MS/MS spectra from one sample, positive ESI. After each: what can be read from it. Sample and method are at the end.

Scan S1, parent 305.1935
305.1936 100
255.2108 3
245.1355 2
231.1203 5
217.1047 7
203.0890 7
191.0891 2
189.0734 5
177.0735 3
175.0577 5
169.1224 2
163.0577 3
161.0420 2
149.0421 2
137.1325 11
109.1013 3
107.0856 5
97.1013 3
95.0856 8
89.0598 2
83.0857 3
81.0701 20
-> Ranked ion formulas (unconfirmed): C19H29OS+ (96% of fragment height). If C19H29OS+: fragments: 255.2108 C19H27+, 245.1355 C16H21S+, 231.1203 C15H19S+, 217.1047 C14H17S+, 203.0890 C13H15S+, 191.0891 C12H15S+, 189.0734 C12H13S+, 177.0735 C11H13S+, 175.0577 C11H11S+, 163.0577 C10H11S+, 161.0420 C10H9S+, 149.0421 C9H9S+, 137.1325 C10H17+, 109.1013 C8H13+, 107.0856 C8H11+, 97.1013 C7H13+, 95.0856 C7H11+, 83.0857 C6H11+, 81.0701 C6H9+. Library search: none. RT = 637 s

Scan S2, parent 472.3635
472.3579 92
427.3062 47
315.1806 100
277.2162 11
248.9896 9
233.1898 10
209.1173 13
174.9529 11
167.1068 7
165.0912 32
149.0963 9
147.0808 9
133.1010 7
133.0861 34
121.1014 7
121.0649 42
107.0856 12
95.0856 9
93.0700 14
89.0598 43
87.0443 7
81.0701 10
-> Precursor loses C2H7N to 427.3062. Ranked ion formulas (unconfirmed): C26H50NO6+ (89% of fragment height). If C26H50NO6+: peaks explained: 427.3062 C24H43O6+, 315.1806 C16H27O6+, 233.1898 C16H25O+, 209.1173 C12H17O3+, 167.1068 C10H15O2+, 165.0912 C10H13O2+, 149.0963 C10H13O+, 147.0808 C10H11O+, 133.1010 C10H13+, 121.1014 C9H13+, 121.0649 C8H9O+, 107.0856 C8H11+, 95.0856 C7H11+, 93.0700 C7H9+, 87.0443 C4H7O2+, 81.0701 C6H9+. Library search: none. RT = 638 s

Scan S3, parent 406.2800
389.1111 20
361.2579 31 C19H37O6+ loss of CH3NO
280.0196 20
259.1542 31 C13H23O5+ loss of C7H17NO2
251.0069 35
221.1175 98 C13H17O3+ loss of C7H23NO4
207.1211 18
206.1179 20 C12H16NO2+
185.0811 81 C9H13O4+
151.1120 32 C10H15O+
137.0963 28 C9H13O+
135.1169 12 C10H15+
133.1013 93 C10H13+
129.1281 18 C8H17O+
129.0183 100 C5H5O4+
109.1013 14 C8H13+
107.0856 19 C8H11+
105.0336 58 C7H5O+
95.0856 17 C7H11+
93.0700 37 C7H9+
91.0544 12 C7H7+
81.0701 28 C6H9+
-> The ion is C20H40NO7+. Class: Carboxylic acids and derivatives. A better scan would help confirm this. RT = 638 s

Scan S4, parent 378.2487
297.2065 3
259.1542 14 C13H23O5+ loss of C5H13NO2
195.1227 6 C8H19O5+ loss of C10H17NO2
192.1682 7
185.0809 68 C9H13O4+ loss of C9H23NO3
160.1420 17
157.0133 8 C6H5O5+
151.1118 5 C10H15O+
142.1314 15
139.0027 3
135.1173 4
133.1011 7 C10H13+
129.0182 100 C5H5O4+
116.1247 5
114.1091 3
111.1168 4 C8H15+
111.0077 4 C5H3O3+
109.1012 4
101.0597 3
97.1012 3
95.0855 3
89.0598 5 C4H9O2+
-> [M+NH4]+ of C18H32O7; best candidate, uncertain: Tributyl citrate, CCCCOC(=O)CC(O)(CC(=O)OCCCC)C(=O)OCCCC. Class: Carboxylic acids and derivatives. RT = 638 s.
Structure candidates for C18H32O7 [M+NH4]+, most likely first: Tributyl citrate, CCCCOC(=O)CC(O)(CC(=O)OCCCC)C(=O)OCCCC (0.57); tris(2-methylpropyl) 2-hydroxypropane-1,2,3-tricarboxylate, CC(C)COC(=O)CC(O)(CC(=O)OCC(C)C)C(=O)OCC(C)C (0.10); CCCCOC(=O)CC(O)(CC(=O)OCC(C)C)C(=O)OCC(C)C (0.04); not listed (0.29)

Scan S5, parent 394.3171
209.1755 18
191.1649 53 C10H23O3+
169.1225 7 C10H17O2+
159.1388 100 C9H19O2+
158.1355 9
151.1119 20 C10H15O+
141.1281 76 C9H17O+
140.1247 7
135.1173 17 C10H15+
134.1078 9
133.1013 36 C10H13+
130.1404 11
127.1119 6 C8H15O+
116.1247 9
115.1214 17
114.1090 6
113.1056 10
107.0856 9 C8H11+
97.0744 4
95.0856 5 C7H11+
93.0700 13 C7H9+
86.0868 5
-> Tentative composition C20H44NO6+. A better scan would help confirm this. RT = 639 s.
Structure candidates for C20H40O6 [M+NH4]+, most likely first: 2-[2-[2-(2-hydroxyethoxy)ethoxy]ethoxy]ethyl dodecanoate, CCCCCCCCCCCC(=O)OCCOCCOCCOCCO (0.12); not listed (0.88)

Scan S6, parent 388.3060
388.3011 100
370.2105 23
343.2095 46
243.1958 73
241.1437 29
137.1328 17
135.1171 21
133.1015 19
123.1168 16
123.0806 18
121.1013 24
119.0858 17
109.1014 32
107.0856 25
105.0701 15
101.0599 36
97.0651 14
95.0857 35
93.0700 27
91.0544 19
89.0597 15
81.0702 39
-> By mass alone: 137.1328 C10H17+, 135.1171 C10H15+, 133.1015 C10H13+, 123.1168 C9H15+, 123.0806 C8H11O+, 121.1013 C9H13+, 119.0858 C9H11+, 109.1014 C8H13+, 107.0856 C8H11+, 105.0701 C8H9+, 101.0599 C5H9O2+, 97.0651 C6H9O+, 95.0857 C7H11+, 93.0700 C7H9+, 91.0544 C7H7+, 89.0597 C4H9O2+, 81.0702 C6H9+. Often a marker: 91.0544 (benzyl or tropylium), 89.0597 (polyethylene glycol unit); isomers are possible. No confident formula. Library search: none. RT = 644 s

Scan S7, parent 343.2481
325.2560 7
298.2741 5
298.2282 12
293.2270 4
243.1958 100 C14H27O3+ loss of C5H8O2
187.1330 5 C10H19O3+ loss of C9H16O2
157.0133 6
145.1225 5 C8H17O2+ loss of C11H18O3
139.0027 3
137.1326 3
133.1011 3
123.1170 4 C9H15+
121.1013 5 C9H13+
109.1013 8 C8H13+
107.0857 4 C8H11+
101.0599 3
99.1169 4 C7H15+
99.0805 9 C6H11O+
95.0856 10 C7H11+
93.0701 3
83.0858 4
81.0701 14 C6H9+
-> Tentative composition C19H35O5+. RT = 644 s

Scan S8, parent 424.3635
407.3371 45 C22H47O6+ loss of NH3
366.4098 10
301.2741 3
257.2480 3
239.1491 50 C10H23O6+ loss of C12H27N
212.2374 7 C14H30N+
195.1228 5 C8H19O5+
177.1123 15
172.9558 4
151.0967 6 C6H15O4+
133.0860 77
117.0909 2
117.0547 3
113.1325 2
111.1169 6 C8H15+
109.1013 2
107.0703 2
99.1169 5 C7H15+
97.1013 5 C7H13+
89.0598 100
85.1014 33 C6H13+
83.0857 3
-> Likely Laureth-5, CCCCCCCCCCCCOCCOCCOCCOCCOCCO or a close isomer (C22H46O6, [M+NH4]+). Class: Organooxygen compounds. RT = 645 s.
Structure candidates for C22H46O6 [M+NH4]+, most likely first: Laureth-5, CCCCCCCCCCCCOCCOCCOCCOCCOCCO (0.81); not listed (0.19)

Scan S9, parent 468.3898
451.3634 29 C24H51O7+ loss of NH3
301.2737 3
283.1754 29 C12H27O7+ loss of C12H27N
257.2475 4
239.1488 4
195.1232 4
177.1123 20
153.0548 9 C8H9O3+
137.1325 8 C10H17+
133.0860 68
117.0911 3
117.0547 5 C5H9O3+
111.1170 6 C8H15+
107.0856 3
99.1169 4 C7H15+
97.1013 5 C7H13+
95.0856 5 C7H11+
93.0699 4 C7H9+
89.0598 100
85.1014 30 C6H13+
83.0857 4
81.0701 10 C6H9+
-> Likely formula C24H50O7 ([M+NH4]+, ion C24H54NO7+). Class: Organooxygen compounds. RT = 645 s.
Structure candidates for C24H50O7 [M+NH4]+, most likely first: Hexaethylene glycol monododecyl ether, CCCCCCCCCCCCOCCOCCOCCOCCOCCOCCO (0.38); CCCCCCCCCCC(C)OCCOCCOCCOCCOCCOCCO (in silico) (0.05); not listed (0.57)

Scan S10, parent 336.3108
319.2844 28 C18H39O4+ loss of NH3
295.2094 5
179.0915 4
151.0966 100 C6H15O4+ loss of C12H27N
133.0860 24
117.0547 15 C5H9O3+
111.1168 3
107.0704 6 C4H11O3+
99.1169 3
97.1013 3
89.0598 72
85.1013 38 C6H13+
83.0857 2
-> Likely Triethylene Glycol Monododecyl Ether, CCCCCCCCCCCCOCCOCCOCCO or a close isomer (C18H38O4, [M+NH4]+). Class: Organooxygen compounds. RT = 646 s.
Structure candidates for C18H38O4 [M+NH4]+, most likely first: Triethylene Glycol Monododecyl Ether, CCCCCCCCCCCCOCCOCCOCCO (0.72); 2-[2-[2-(10-methylundecoxy)ethoxy]ethoxy]ethanol, CC(C)CCCCCCCCCOCCOCCOCCO (0.06); 2-[2-[2-(3-methylundecoxy)ethoxy]ethoxy]ethanol, CCCCCCCCC(C)CCOCCOCCOCCO (0.05); 2-[2-[2-(9-methylundecoxy)ethoxy]ethoxy]ethanol, CCC(C)CCCCCCCCOCCOCCOCCO (0.04); 2-[2-[2-(5-methylundecoxy)ethoxy]ethoxy]ethanol, CCCCCCC(C)CCCCOCCOCCOCCO (0.03); not listed (0.10)

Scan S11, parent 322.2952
305.2692 19 C17H37O4+ loss of NH3
272.2458 3
165.1124 2
151.0967 83 C6H15O4+ loss of C11H25N
133.0860 27
107.0704 10 C4H11O3+
97.1013 2
89.0598 100
85.1014 20 C6H13+
-> Tentatively 2-[2-(2-undecoxyethoxy)ethoxy]ethanol, CCCCCCCCCCCOCCOCCOCCO or a related isomer (C17H36O4, [M+NH4]+). Class: Organooxygen compounds. RT = 646 s.
Structure candidates for C17H36O4 [M+NH4]+, most likely first: 2-[2-(2-undecoxyethoxy)ethoxy]ethanol, CCCCCCCCCCCOCCOCCOCCO (0.69); 2-[2-[2-(9-methyldecoxy)ethoxy]ethoxy]ethanol, CC(C)CCCCCCCCOCCOCCOCCO (0.07); not listed (0.24)

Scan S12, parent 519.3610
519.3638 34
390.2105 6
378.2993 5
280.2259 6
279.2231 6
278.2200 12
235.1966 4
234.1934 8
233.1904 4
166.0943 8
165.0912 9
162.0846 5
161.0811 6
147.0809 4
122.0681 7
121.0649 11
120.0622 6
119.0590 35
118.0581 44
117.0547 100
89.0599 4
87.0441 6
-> By mass alone: 161.0811 C7H13O4+, 121.0649 C8H9O+, 117.0547 C5H9O3+, 87.0441 C4H7O2+. No confident formula. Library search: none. RT = 649 s

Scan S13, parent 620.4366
620.4374 90 C32H62NO10+ precursor
556.3845 15 C30H54NO8+ loss of C2H8O2
319.2269 35 C20H31O3+
277.2164 65 C18H29O2+
275.2010 20 C18H27O2+
257.1901 14 C18H25O+
247.2057 47 C17H27O+
233.1901 75 C16H25O+
179.1067 21 C11H15O2+
165.0911 16 C10H13O2+
163.0754 16 C10H11O2+
161.0962 26 C11H13O+
149.0962 16 C10H13O+
147.0805 39 C10H11O+
145.0649 19 C10H9O+
135.0804 30 C9H11O+
133.0859 34 C6H13O3+
131.0703 24 C6H11O3+
121.0648 34 C8H9O+
103.0754 16 C5H11O2+
89.0598 55 C4H9O2+
87.0442 100 C4H7O2+
-> Tentatively CCCCCCCCc1ccc(OCCOCCOCCOCCOCCOCCOCCOCCOCCO)cc1 or a related isomer (C32H58O10, [M+NH4]+). RT = 650 s.
Structure candidates for C32H58O10 [M+NH4]+, most likely first: CCCCCCCCc1ccc(OCCOCCOCCOCCOCCOCCOCCOCCOCCO)cc1 (0.14); CCCCCCCCc1ccccc1OCCOCCOCCOCCOCCOCCOCCOCCOCCO (0.04); Igepal CA, CC(C)(C)CC(C)(C)c1ccc(OCCOCCOCCOCCOCCOCCOCCOCCOCCO)cc1 (0.04); not listed (0.78)

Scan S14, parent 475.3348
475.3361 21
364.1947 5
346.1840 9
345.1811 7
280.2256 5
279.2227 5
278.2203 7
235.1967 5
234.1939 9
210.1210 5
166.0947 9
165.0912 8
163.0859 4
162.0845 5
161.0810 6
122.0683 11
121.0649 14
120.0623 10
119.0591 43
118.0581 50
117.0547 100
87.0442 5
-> By mass alone: 161.0810 C7H13O4+, 121.0649 C8H9O+, 117.0547 C5H9O3+. No confident formula. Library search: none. RT = 650 s

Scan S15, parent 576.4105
576.4107 81 C30H58NO9+ precursor
512.3581 19 C28H50NO7+ loss of C2H8O2
319.2268 56
277.2163 66 C18H29O2+
275.2009 22 C18H27O2+
257.1899 17 C18H25O+
247.2057 60 C17H27O+
233.1901 67 C16H25O+
207.1016 17 C12H15O3+
189.0910 16 C12H13O2+
179.1066 34 C11H15O2+
165.0910 16 C10H13O2+
163.0754 21 C10H11O2+
161.0961 34 C11H13O+
147.0804 38 C10H11O+
145.0648 23 C10H9O+
135.0804 35 C9H11O+
133.0859 39 C6H13O3+
131.0703 21 C6H11O3+
121.0648 30 C8H9O+
89.0597 50 C4H9O2+
87.0441 100 C4H7O2+
-> Tentatively CCCCCCCCc1ccc(OCCOCCOCCOCCOCCOCCOCCOCCO)cc1 or a related isomer (C30H54O9, [M+NH4]+). Class: Phenol ethers. RT = 651 s.
Structure candidates for C30H54O9 [M+NH4]+, most likely first: CCCCCCCCc1ccc(OCCOCCOCCOCCOCCOCCOCCOCCO)cc1 (0.27); CCCCCCCCc1ccccc1OCCOCCOCCOCCOCCOCCOCCOCCO (0.05); Anapoe-X-114, CC(C)(C)CC(C)(C)c1ccc(OCCOCCOCCOCCOCCOCCOCCOCCO)cc1 (0.03); not listed (0.65)

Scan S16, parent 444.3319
444.3281 4 C24H46NO6+ precursor
427.3059 27 C24H43O6+ loss of NH3
321.2427 3
315.1806 100 C16H27O6+ (piece *c1ccc(OCCOCCOCCOCCOCCO)cc1)
277.2165 21
271.1542 4
243.1956 3
233.1902 21 C16H25O+ (piece *CCOc1ccc(C(C)(C)CC(C)(C)C)cc1)
227.1280 6 C12H19O4+
209.1174 21 C12H17O3+
177.1122 8
165.0912 55 C10H13O2+
149.0964 4
147.0806 13 C10H11O+
133.0860 58
121.0649 79 C8H9O+
95.0492 3
93.0700 10 C7H9+
91.0542 3
89.0598 78
87.0442 4 C4H7O2+
81.0701 3
-> Likely CC(C)(C)CC(C)(C)c1ccc(OCCOCCOCCOCCOCCO)cc1 (C24H42O6, [M+NH4]+). Class: Benzene and substituted derivatives. RT = 651 s.
Structure candidates for C24H42O6 [M+NH4]+, most likely first: CC(C)(C)CC(C)(C)c1ccc(OCCOCCOCCOCCOCCO)cc1 (0.76); not listed (0.24)

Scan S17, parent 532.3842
532.3845 42 C28H54NO8+ precursor
468.3322 14 C26H46NO6+ loss of C2H8O2
363.2530 10
319.2268 22
277.2163 31 C18H29O2+
275.2008 21 C18H27O2+
257.1900 10 C18H25O+
247.2057 49 C17H27O+
233.1901 41 C16H25O+
179.1066 20 C11H15O2+
175.0966 15 C8H15O4+
165.0910 14 C10H13O2+
163.0754 13 C10H11O2+
161.0961 24 C11H13O+
147.0804 22 C10H11O+
145.0648 17 C10H9O+
135.0804 31 C9H11O+
133.0859 26
131.0703 32 C6H11O3+
121.0648 22 C8H9O+
89.0597 42
87.0441 100 C4H7O2+
-> Tentative composition C28H54NO8+. RT = 652 s.
Structure candidates for C28H50O8 [M+NH4]+, most likely first: CC(C)(C)CC(C)(C)c1ccc(OCCOCCOCCOCCOCCOCCOCCO)cc1 (0.10); CCCCCCCCc1ccc(OCCOCCOCCOCCOCCOCCOCCO)cc1 (0.06); not listed (0.84)

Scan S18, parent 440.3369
423.3611 20
223.0773 15
209.1764 21
199.1704 17 C12H23O2+
195.0807 91 C14H11O+
191.1648 65 C10H23O3+
159.1387 100 C9H19O2+
141.1279 73 C9H17O+
135.1178 15 C10H15+
133.1011 37 C10H13+
133.0865 20
123.0807 15 C8H11O+
117.0550 22 C5H9O3+
115.1219 19
109.1017 22 C8H13+
107.0859 20 C8H11+
105.0703 16 C8H9+
95.0861 20 C7H11+
93.0702 26 C7H9+
89.0598 42
85.0651 16 C5H9O+
81.0704 25 C6H9+
-> Tentative composition C25H46NO5+. RT = 653 s

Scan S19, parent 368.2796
350.2470 12
323.2416 32
215.1642 13 C12H23O3+ loss of C9H15NO
214.1804 100 C12H24NO2+ loss of C9H14O2
197.1538 15 C12H21O2+ loss of C9H17NO2
197.1174 7 C11H17O3+ loss of C10H21NO
179.1432 20 C12H19O+ loss of C9H19NO3
161.1328 24 C12H17+
139.0755 55 C8H11O2+
137.1326 9 C10H17+
121.1013 10 C9H13+
119.0855 9 C9H11+
117.0547 9 C5H9O3+
114.0632 11
113.0598 27 C6H9O2+
109.1014 11 C8H13+
97.0649 11 C6H9O+
96.0526 11
95.0856 21 C7H11+
95.0492 41 C6H7O+
85.0650 7 C5H9O+
81.0702 18 C6H9+
-> Tentative composition C21H38NO4+. A better scan would help confirm this. RT = 654 s

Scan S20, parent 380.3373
380.3326 6
363.3108 3
195.1228 100 C8H19O5+ loss of C12H27N
177.1120 9
151.0966 9 C6H15O4+
133.0860 51
107.0704 8 C4H11O3+
89.0598 92
85.1013 4
-> Tentatively 3,6,9,12-Tetraoxatetracosan-1-ol, CCCCCCCCCCCCOCCOCCOCCOCCO or a related isomer (C20H42O5, [M+NH4]+). RT = 655 s.
Structure candidates for C20H42O5 [M+NH4]+, most likely first: 3,6,9,12-Tetraoxatetracosan-1-ol, CCCCCCCCCCCCOCCOCCOCCOCCO (0.69); 2-[2-[2-(2-dodecan-2-yloxyethoxy)ethoxy]ethoxy]ethanol, CCCCCCCCCCC(C)OCCOCCOCCOCCO (0.09); 2-[2-[2-(2-dodecan-3-yloxyethoxy)ethoxy]ethoxy]ethanol, CCCCCCCCCC(CC)OCCOCCOCCOCCO (0.06); not listed (0.16)

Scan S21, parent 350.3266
333.3002 27 C19H41O4+ loss of NH3
309.2250 6
229.1801 2
224.1070 3
200.2009 2
185.1537 20 C11H21O2+ loss of C8H23NO2
151.0966 100 C6H15O4+ loss of C13H29N
133.1008 4
133.0860 23
123.1169 2
107.0703 5 C4H11O3+
99.1169 3
97.1013 2
93.0700 3
89.0598 76
87.0442 6 C4H7O2+
85.1013 61 C6H13+
83.0857 3
81.0701 4 C6H9+
-> Tentatively 2-[2-(2-tridecoxyethoxy)ethoxy]ethanol, CCCCCCCCCCCCCOCCOCCOCCO or a related isomer (C19H40O4, [M+NH4]+). Class: Organooxygen compounds. RT = 656 s.
Structure candidates for C19H40O4 [M+NH4]+, most likely first: 2-[2-(2-tridecoxyethoxy)ethoxy]ethanol, CCCCCCCCCCCCCOCCOCCOCCO (0.56); not listed (0.44)

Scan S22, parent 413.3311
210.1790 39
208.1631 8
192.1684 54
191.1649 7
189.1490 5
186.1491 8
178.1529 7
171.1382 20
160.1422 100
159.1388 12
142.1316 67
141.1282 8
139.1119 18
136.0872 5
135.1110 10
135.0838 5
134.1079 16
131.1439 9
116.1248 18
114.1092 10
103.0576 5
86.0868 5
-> By mass alone: 171.1382 C10H19O2+, 139.1119 C9H15O+, 136.0872 C7H10N3+. No confident formula. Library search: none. RT = 657 s

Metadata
Source given for the study: environmental samples
Acquired on: Q Exactive
Study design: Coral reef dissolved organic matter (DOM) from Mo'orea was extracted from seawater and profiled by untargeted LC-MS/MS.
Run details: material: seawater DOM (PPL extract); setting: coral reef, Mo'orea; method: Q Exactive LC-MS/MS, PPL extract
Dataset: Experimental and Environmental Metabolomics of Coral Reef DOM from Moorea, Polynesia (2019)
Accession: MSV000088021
